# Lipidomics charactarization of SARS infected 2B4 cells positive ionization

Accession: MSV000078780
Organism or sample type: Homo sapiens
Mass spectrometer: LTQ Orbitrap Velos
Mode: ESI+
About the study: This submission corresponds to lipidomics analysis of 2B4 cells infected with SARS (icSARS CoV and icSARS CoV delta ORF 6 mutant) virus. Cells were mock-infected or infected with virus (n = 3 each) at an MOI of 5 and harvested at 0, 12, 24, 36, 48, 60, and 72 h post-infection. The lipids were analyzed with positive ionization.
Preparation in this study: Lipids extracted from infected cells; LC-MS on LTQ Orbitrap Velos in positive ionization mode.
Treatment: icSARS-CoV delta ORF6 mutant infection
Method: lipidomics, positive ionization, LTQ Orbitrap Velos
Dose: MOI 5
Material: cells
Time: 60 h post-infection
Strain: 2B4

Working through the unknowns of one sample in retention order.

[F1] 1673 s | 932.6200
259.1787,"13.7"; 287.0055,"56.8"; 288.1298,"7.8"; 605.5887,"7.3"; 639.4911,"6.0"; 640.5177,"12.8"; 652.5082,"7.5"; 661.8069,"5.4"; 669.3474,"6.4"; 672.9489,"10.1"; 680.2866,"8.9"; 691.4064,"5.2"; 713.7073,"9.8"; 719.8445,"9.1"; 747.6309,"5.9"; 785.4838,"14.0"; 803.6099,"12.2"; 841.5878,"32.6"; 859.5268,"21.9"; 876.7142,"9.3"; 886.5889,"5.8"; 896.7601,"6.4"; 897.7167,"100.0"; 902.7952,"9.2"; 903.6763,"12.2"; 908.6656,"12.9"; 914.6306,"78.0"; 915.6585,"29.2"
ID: Tentative composition C49H91NO13P+. This scan alone may not settle the call. Some main peaks are unassigned, so the spectrum may be mixed.

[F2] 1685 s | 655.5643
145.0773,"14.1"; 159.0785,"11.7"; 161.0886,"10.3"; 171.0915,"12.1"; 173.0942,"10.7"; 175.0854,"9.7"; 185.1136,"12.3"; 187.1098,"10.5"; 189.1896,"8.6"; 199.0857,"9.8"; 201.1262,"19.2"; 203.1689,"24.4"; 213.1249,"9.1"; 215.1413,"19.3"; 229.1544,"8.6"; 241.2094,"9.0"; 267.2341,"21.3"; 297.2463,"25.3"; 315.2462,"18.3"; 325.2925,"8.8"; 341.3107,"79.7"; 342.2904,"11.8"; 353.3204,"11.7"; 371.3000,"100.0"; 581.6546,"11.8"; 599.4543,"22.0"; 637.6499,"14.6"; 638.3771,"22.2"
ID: Composition C43H75O4+; not identified further. This scan alone may not settle the call. Some main peaks are unassigned, so the spectrum may be mixed.

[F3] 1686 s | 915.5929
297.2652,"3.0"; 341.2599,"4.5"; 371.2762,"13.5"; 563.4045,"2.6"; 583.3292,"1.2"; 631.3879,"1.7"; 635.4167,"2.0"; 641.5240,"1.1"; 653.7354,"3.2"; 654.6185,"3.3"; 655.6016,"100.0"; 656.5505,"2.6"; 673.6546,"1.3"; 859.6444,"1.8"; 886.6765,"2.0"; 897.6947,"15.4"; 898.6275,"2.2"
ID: Likely the lipid PI 40:4 (C49H87O13P, [M+H]+). This scan alone may not settle the call.
Fragment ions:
655.6016: C44H79O3+

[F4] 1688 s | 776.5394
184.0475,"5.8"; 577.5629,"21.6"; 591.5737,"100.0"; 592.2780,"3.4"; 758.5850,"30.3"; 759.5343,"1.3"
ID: Tentative composition C41H79NO10P+. This scan alone may not settle the call.
Fragment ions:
591.5737: C39H75O3+

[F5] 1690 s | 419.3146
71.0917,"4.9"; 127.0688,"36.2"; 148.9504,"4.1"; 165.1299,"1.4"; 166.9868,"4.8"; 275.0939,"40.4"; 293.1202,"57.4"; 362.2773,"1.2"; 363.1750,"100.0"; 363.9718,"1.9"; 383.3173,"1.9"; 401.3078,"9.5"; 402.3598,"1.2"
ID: Composition C26H43O4+; not identified further. This scan alone may not settle the call. Some main peaks are unassigned, so the spectrum may be mixed.

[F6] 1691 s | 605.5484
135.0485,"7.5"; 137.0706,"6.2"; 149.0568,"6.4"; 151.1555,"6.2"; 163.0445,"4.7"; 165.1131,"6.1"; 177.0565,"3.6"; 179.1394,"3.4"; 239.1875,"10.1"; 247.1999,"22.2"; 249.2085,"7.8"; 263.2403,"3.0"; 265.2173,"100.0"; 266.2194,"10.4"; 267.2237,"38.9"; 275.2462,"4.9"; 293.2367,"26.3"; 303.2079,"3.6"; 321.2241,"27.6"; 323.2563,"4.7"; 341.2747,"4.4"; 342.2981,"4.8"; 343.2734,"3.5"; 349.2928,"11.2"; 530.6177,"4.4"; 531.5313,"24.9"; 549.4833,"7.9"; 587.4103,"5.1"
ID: Composition C39H73O4+; not identified further. This scan alone may not settle the call.

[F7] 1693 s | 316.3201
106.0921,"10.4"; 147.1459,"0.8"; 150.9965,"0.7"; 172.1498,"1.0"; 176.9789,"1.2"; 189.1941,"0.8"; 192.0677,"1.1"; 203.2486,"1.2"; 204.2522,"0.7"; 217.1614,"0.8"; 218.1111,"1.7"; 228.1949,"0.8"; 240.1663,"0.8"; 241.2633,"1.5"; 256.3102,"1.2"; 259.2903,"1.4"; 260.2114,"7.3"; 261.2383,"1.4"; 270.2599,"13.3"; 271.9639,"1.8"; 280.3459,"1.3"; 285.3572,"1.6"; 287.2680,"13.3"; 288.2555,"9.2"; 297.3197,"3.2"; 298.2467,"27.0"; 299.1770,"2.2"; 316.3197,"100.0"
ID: Tentative composition C19H42NO2+.

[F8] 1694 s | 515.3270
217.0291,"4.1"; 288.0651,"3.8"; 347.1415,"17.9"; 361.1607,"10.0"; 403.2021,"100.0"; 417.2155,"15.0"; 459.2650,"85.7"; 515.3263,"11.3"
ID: Ion C31H48O4P+, likely [M+H]+ of C31H47O4P; structure open.
Fragment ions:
515.3263: C31H48O4P+ precursor
459.2650: C27H40O4P+ (C4H8 lost)
403.2021: C23H32O4P+
347.1415: C19H24O4P+

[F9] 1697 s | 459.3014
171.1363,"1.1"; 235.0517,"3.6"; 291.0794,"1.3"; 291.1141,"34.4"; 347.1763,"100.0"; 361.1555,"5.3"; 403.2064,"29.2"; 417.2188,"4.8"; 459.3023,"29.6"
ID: Ion C28H44O3P+, likely [M+H]+ of C28H43O3P; structure open.
Fragment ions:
459.3023: C28H44O3P+ precursor
347.1763: C20H28O3P+
291.1141: C16H20O3P+
Candidates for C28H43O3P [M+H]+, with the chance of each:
0.24 bis(2,4-ditert-butylphenyl) hydrogen phosphite, CC(C)(C)c1ccc(OP(O)Oc2ccc(C(C)(C)C)cc2C(C)(C)C)c(C(C)(C)C)c1
0.05 CC(C)(C)CC(C)(C)c1ccc(OP(O)Oc2ccc(C(C)(C)CC(C)(C)C)cc2)cc1
0.05 bis(3,4-ditert-butylphenyl) hydrogen phosphite, CC(C)(C)c1ccc(OP(O)Oc2ccc(C(C)(C)C)c(C(C)(C)C)c2)cc1C(C)(C)C
0.04 bis(4-tert-butylphenyl) 2-ethylhexyl phosphite, CCCCC(CC)COP(Oc1ccc(C(C)(C)C)cc1)Oc1ccc(C(C)(C)C)cc1
0.04 bis(2,6-ditert-butylphenyl) hydrogen phosphite, CC(C)(C)c1cccc(C(C)(C)C)c1OP(O)Oc1c(C(C)(C)C)cccc1C(C)(C)C
0.58 other

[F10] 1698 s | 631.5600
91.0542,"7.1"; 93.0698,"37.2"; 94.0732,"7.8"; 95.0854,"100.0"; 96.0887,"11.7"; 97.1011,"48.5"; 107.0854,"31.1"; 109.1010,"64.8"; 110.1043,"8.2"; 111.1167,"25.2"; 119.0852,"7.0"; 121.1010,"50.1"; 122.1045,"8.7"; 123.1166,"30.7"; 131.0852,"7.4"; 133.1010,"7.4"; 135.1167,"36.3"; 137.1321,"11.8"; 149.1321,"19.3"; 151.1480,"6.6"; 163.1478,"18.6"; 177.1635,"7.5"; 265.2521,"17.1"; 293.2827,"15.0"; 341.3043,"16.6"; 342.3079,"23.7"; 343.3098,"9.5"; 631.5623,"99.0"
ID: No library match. Candidate ion formulas, none certain: C36H75N2O6+ (86% of fragment height). Small ions: 163.1478 C12H19+, 151.1480 C11H19+, 149.1321 C11H17+, 137.1321 C10H17+, 135.1167 C10H15+, 133.1010 C10H13+, 131.0852 C10H11+, 123.1166 C9H15+, 121.1010 C9H13+, 119.0852 C9H11+, 111.1167 C8H15+, 109.1010 C8H13+, 107.0854 C8H11+, 97.1011 C7H13+, 95.0854 C7H11+, 93.0698 C7H9+, 91.0542 C7H7+.

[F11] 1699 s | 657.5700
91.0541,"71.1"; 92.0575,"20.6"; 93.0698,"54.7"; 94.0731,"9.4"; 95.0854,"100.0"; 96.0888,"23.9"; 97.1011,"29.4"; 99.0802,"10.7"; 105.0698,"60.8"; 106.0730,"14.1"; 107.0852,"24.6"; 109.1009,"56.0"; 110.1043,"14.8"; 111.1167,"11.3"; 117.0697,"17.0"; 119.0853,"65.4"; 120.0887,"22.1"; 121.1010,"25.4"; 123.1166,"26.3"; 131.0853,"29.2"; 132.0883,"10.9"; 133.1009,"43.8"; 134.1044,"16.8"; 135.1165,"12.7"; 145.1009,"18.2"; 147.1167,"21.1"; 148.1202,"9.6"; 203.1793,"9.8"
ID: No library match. Formula: undetermined. Small ions: 147.1167 C11H15+, 145.1009 C11H13+, 135.1165 C10H15+, 133.1009 C10H13+, 131.0853 C10H11+, 123.1166 C9H15+, 121.1010 C9H13+, 119.0853 C9H11+, 117.0697 C9H9+, 111.1167 C8H15+, 109.1009 C8H13+, 107.0852 C8H11+, 105.0698 C8H9+, 97.1011 C7H13+, 95.0854 C7H11+, 93.0698 C7H9+, 91.0541 C7H7+. Often a marker: 91.0541 (benzyl or tropylium); isomers are possible.

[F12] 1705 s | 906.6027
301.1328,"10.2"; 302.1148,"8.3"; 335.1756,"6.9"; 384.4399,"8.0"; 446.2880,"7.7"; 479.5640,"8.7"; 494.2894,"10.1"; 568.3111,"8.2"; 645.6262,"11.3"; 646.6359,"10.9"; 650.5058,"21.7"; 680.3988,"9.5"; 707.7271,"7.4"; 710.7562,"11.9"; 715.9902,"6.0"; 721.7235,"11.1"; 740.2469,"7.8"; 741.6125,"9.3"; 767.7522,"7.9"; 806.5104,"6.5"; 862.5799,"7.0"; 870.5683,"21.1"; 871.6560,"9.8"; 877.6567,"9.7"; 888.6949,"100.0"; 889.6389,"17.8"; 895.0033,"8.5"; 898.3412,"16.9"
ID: Tentative composition C47H89NO13P+. This ion alone may not settle the call. Some main peaks are unassigned, so the spectrum may be mixed.

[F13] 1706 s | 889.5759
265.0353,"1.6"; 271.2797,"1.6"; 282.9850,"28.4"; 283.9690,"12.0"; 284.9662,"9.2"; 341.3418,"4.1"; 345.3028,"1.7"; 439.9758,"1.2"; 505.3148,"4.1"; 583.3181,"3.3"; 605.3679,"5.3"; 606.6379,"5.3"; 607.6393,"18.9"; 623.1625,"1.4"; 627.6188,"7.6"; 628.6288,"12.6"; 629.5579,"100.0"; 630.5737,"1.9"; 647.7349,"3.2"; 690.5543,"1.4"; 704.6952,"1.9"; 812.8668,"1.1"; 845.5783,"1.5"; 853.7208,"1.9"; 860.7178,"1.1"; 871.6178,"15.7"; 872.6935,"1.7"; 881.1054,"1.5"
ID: Tentative composition C47H86O13P+.

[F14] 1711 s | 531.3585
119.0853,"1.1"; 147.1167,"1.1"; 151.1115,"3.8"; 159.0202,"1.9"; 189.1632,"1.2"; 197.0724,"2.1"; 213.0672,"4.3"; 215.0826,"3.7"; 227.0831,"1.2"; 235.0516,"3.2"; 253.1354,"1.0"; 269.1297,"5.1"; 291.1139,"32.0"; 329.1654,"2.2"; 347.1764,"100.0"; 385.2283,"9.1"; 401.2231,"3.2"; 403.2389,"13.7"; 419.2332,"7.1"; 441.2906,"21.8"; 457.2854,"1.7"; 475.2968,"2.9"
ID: Ion C32H52O4P+, likely [M+H]+ of C32H51O4P; structure open.
Fragment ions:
419.2332: C24H36O4P+
403.2389: C24H36O3P+
347.1764: C20H28O3P+
291.1139: C16H20O3P+
269.1297: C14H22O3P+
213.0672: C10H14O3P+
Candidates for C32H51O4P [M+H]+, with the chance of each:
0.15 CC(C)(C)c1ccc(OP(OCCCCO)Oc2ccc(C(C)(C)C)cc2C(C)(C)C)c(C(C)(C)C)c1 (in silico)
0.85 other

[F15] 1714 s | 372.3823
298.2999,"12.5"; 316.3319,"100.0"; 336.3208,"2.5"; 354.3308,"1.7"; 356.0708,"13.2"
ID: Tentative composition C23H50NO2+.

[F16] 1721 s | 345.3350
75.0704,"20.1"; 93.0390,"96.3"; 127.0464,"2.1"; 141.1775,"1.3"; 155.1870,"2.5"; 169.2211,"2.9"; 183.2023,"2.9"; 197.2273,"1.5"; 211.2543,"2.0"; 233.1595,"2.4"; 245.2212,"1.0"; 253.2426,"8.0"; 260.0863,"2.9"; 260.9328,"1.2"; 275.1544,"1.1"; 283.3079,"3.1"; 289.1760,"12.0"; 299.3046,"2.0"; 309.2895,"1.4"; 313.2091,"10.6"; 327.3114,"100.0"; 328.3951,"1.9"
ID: Tentative composition C21H45O3+. This scan alone may not settle the call. Some main peaks are unassigned, so the spectrum may be mixed.

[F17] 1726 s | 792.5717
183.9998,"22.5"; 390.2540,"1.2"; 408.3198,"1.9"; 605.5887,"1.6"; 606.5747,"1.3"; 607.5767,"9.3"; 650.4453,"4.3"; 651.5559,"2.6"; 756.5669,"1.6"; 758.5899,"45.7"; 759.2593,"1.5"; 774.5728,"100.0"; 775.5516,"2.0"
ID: Tentative composition C42H83NO10P+. This scan alone may not settle the call.

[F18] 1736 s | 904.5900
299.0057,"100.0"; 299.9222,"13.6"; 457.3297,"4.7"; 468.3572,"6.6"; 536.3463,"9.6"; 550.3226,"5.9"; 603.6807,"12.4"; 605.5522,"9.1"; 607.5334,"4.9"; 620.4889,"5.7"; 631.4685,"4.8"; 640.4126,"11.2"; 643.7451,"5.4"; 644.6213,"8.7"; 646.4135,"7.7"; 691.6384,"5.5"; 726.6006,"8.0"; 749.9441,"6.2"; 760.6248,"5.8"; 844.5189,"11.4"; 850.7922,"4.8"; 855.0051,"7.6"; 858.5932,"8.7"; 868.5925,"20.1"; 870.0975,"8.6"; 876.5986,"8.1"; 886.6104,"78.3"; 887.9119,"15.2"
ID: Tentative composition C47H87NO13P+. This scan alone may not settle the call.

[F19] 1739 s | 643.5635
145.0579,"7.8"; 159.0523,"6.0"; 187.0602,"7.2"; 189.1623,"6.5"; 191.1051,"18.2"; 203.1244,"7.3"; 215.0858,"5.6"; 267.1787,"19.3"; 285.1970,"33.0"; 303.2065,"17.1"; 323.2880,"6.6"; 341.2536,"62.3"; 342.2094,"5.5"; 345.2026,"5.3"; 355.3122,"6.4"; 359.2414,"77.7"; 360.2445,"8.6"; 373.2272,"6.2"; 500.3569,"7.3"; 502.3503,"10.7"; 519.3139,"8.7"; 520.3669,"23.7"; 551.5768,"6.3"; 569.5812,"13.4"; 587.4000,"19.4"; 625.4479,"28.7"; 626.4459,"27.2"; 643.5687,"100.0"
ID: Tentative composition C42H75O4+. This scan alone may not settle the call. Some main peaks are unassigned, so the spectrum may be mixed.
